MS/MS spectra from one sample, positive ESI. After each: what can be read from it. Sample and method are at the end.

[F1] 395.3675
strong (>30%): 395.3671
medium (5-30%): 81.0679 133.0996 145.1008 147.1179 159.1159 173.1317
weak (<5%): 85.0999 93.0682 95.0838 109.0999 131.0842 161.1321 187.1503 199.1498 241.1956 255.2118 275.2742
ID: Ion formula C29H47+; adduct and structure open. This scan alone may not settle the call. Retention 419 s.

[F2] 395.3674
strong (>30%): 395.3671 [C29H47+ precursor]
medium (5-30%): 81.0669 133.1001 [C10H13+] 145.1002 [C11H13+] 147.1179 159.1173 [C12H15+]
weak (<5%): 95.0838 107.0849 [C8H11+] 131.0854 [C10H11+] 157.1014 [C12H13+] 161.1331 [C12H17+] 173.1331 [C13H17+] 187.1490 199.1472 [C15H19+] 201.1663 241.1955 [C18H25+] 255.2136 275.2711
ID: Ion formula C29H47+; adduct and structure open. This scan alone may not settle the call. Estimated probability 0.93. Retention 412 s.

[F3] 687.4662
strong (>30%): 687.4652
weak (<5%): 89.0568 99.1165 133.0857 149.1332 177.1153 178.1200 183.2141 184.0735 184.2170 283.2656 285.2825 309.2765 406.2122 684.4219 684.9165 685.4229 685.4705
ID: Low-mass fragments fit 133.0857 C6H13O3+, 99.1165 C7H15+. No formula scored well. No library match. Retention 432 s.

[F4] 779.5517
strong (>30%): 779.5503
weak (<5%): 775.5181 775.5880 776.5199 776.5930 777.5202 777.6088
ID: Best ion formula, uncertain: C39H80NaO13+. Another ion of the same compound would help confirm this. Retention 424 s.

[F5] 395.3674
strong (>30%): 395.3666 [C29H47+ precursor]
medium (5-30%): 81.0678 133.1005 [C10H13+] 145.1008 [C11H13+] 147.1173 [C11H15+] 159.1159 [C12H15+]
weak (<5%): 85.0989 97.1011 [C7H13+] 105.0684 119.0857 [C9H11+] 131.0835 133.0852 157.0996 173.1352 199.1472 [C15H19+] 201.1635 [C15H21+] 241.1960 275.2719 [C20H35+]
ID: Best ion formula, uncertain: C29H47+. Class: Steroids and steroid derivatives. Estimated probability 0.88. Retention 413 s.
Candidates, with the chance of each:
  Ikshusterol, CCC(CCC(C)C1CCC2C3C(O)C=C4CC(O)CCC4(C)C3CCC12C)C(C)C as [M+H-2H2O]+, p=0.19
  Stigmast-4-ene-3,6-diol, CCC(CCC(C)C1CCC2C3CC(O)C4=CC(O)CCC4(C)C3CCC12C)C(C)C as [M+H-2H2O]+, p=0.04
  CCC(CCC(C)C1CCC2C3C=CC4=CC=CCC4(C)C3CCC12C)C(C)C as [M+H]+, p=0.04
  none of these, p=0.73

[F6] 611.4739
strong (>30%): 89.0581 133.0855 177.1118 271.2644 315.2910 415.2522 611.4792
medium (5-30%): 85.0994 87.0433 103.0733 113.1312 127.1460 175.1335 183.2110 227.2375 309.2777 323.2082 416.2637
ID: Best ion formula, uncertain: C32H67O10+. This scan alone may not settle the call. Retention 417 s.

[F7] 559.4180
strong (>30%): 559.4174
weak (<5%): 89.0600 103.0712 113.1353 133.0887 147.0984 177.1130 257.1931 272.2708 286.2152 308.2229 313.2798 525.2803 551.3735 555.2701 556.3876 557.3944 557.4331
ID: Best ion formula, uncertain: C29H60NaO8+. This scan alone may not settle the call. Retention 432 s.

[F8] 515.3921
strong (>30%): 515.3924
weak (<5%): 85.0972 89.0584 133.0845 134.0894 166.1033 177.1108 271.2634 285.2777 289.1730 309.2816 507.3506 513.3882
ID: Best ion formula, uncertain: C27H56NaO7+. This scan alone may not settle the call. Retention 437 s.

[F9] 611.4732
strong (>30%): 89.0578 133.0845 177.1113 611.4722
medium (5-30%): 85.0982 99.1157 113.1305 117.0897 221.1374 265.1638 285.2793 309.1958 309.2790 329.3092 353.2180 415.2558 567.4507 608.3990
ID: Best ion formula, uncertain: C32H67O10+. This scan alone may not settle the call. Retention 424 s.

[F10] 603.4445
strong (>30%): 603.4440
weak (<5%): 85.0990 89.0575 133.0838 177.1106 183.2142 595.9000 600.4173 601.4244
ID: Best ion formula, uncertain: C31H64NaO9+. Another ion of the same compound would help confirm this. Retention 431 s.

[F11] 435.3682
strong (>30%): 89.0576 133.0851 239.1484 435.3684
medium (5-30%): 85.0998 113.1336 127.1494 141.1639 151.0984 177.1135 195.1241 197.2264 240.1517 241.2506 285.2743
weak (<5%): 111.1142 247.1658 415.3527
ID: Ion formula C24H51O6+; adduct and structure open. This scan alone may not settle the call. Retention 428 s.

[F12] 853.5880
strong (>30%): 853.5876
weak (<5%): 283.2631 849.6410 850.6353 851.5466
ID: Best ion formula, uncertain: C42H86NaO15+. Another ion of the same compound would help confirm this. Retention 418 s.

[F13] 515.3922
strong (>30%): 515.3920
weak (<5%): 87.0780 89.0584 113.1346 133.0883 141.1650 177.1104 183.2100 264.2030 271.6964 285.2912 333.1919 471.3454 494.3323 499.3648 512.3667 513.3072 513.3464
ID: Best ion formula, uncertain: C27H56NaO7+. This scan alone may not settle the call. Retention 435 s.

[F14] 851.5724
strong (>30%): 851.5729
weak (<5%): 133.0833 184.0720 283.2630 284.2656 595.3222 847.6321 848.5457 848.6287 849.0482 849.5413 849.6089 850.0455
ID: Best ion formula, uncertain: C42H84NaO15+. Another ion of the same compound would help confirm this. Retention 435 s.

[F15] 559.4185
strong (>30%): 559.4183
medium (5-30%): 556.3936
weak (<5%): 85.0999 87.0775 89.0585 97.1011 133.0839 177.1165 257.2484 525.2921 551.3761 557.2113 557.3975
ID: Best ion formula, uncertain: C29H60NaO8+. This scan alone may not settle the call. Retention 433 s.

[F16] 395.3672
strong (>30%): 395.3673 [C29H47+ precursor]
medium (5-30%): 81.0682 133.1004 [C10H13+] 145.1007 [C11H13+] 147.1163 [C11H15+] 159.1158 [C12H15+]
weak (<5%): 93.0678 95.0844 [C7H11+] 111.1145 123.1153 131.0849 [C10H11+] 157.1008 [C12H13+] 173.1324 [C13H17+] 187.1488 199.1493 227.1813 255.2119 275.2728 [C20H35+]
ID: Best ion formula, uncertain: C29H47+. Class: Steroids and steroid derivatives. Estimated probability 0.88. Retention 418 s.
Candidates, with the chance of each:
  Ikshusterol, CCC(CCC(C)C1CCC2C3C(O)C=C4CC(O)CCC4(C)C3CCC12C)C(C)C as [M+H-2H2O]+, p=0.19
  Stigmast-4-ene-3,6-diol, CCC(CCC(C)C1CCC2C3CC(O)C4=CC(O)CCC4(C)C3CCC12C)C(C)C as [M+H-2H2O]+, p=0.04
  CCC(CCC(C)C1CCC2C3C=CC4=CC=CCC4(C)C3CCC12C)C(C)C as [M+H]+, p=0.04
  none of these, p=0.73

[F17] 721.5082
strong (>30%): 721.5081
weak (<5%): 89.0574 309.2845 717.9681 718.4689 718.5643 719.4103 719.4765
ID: Best ion formula, uncertain: C36H74NaO12+. Another ion of the same compound would help confirm this. Retention 415 s.

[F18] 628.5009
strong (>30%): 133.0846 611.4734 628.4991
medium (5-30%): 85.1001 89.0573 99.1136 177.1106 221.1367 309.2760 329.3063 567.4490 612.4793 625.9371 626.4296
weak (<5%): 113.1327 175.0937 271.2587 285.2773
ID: Ion formula C32H70NO10+; adduct and structure open. This scan alone may not settle the call. Retention 424 s.

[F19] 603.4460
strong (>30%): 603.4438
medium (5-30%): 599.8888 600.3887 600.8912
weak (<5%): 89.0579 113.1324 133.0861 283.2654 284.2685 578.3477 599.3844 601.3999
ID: Low-mass fragments fit 133.0861 C6H13O3+, 113.1324 C8H17+. No formula scored well. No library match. Retention 411 s.

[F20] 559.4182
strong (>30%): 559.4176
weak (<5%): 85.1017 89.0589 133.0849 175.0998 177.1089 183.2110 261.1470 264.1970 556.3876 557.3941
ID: Best ion formula, uncertain: C29H60NaO8+. This scan alone may not settle the call. Retention 433 s.

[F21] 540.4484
strong (>30%): 89.0575 133.0861 177.1137 523.4185 [C28H59O8+ (NH3 lost)] 524.4238 540.4468 [C28H62NO8+ precursor]
medium (5-30%): 85.0993 113.1301 117.0894 285.2779 [C18H37O2+] 286.2841 309.2791 327.2013 [C14H31O8+] 329.3008 525.4276 538.3155 538.8293
weak (<5%): 97.0991
ID: Best ion formula, uncertain: C28H62NO8+. This scan alone may not settle the call. Estimated probability 0.73. Retention 426 s.

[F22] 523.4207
strong (>30%): 89.0584 133.0851 177.1118 327.2011 [C14H31O8+] 523.4215 [C28H59O8+ precursor]
medium (5-30%): 85.1001 [C6H13+] 111.1164 [C8H15+] 113.1331 [C8H17+] 117.0936 127.1460 197.2274 221.1404 241.2519 [C16H33O+] 283.1754 [C12H27O7+] 285.2790 [C18H37O2+] 309.2806 310.2797 329.3093
ID: C28H59O8+; most likely C28H58O8 as [M+H]+. No structure assigned. This scan alone may not settle the call. Estimated probability 0.76. Retention 426 s.
Candidates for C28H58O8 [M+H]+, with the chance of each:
  CCCCCCCCCCCCCCOCCOCCOCCOCCOCCOCCOCCO, p=0.31
  none of these, p=0.69

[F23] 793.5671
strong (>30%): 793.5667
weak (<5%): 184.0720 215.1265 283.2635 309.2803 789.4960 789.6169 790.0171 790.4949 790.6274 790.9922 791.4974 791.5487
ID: Best ion formula, uncertain: C44H83NaO8P+. Another ion of the same compound would help confirm this. Retention 435 s.

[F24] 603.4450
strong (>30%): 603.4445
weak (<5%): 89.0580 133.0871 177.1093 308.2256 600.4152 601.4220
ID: Best ion formula, uncertain: C31H64NaO9+. Another ion of the same compound would help confirm this. Retention 432 s.

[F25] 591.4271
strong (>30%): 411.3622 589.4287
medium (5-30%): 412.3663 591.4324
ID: C35H59O7+; most likely C35H58O7 as [M+H]+. No structure assigned. Much of the strong signal is not assigned to this ion. Retention 424 s.
